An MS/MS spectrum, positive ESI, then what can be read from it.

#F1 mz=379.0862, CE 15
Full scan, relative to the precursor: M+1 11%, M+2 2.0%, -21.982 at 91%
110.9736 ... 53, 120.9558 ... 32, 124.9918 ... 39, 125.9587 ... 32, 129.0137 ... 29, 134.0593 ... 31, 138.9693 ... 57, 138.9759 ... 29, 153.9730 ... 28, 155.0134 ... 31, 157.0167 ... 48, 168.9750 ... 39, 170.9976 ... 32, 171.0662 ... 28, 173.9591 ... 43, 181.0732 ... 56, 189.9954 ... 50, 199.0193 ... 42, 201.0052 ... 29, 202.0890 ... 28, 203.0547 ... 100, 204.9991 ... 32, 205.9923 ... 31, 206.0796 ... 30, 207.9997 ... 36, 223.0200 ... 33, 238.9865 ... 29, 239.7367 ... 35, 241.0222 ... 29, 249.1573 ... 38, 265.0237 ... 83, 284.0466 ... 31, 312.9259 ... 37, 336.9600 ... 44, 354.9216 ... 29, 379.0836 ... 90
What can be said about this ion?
Likely formula C13H16N4O8 ([M+Na]+, ion C13H16N4NaO8+). This ion alone may not settle the call. It comes off at 1.2 min.
Annotated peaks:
  379.0836 C13H16N4NaO8+ precursor
  204.9991 C6H5O8+
  199.0193 C3H7N2O8+
  189.9954 C3H5NNaO7+
  168.9750 C4H2NaO6+
  138.9759 C2N2NaO4+
  134.0593 C8H8NO+

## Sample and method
Mass spectrometer: Waters SYNAPT G2-S
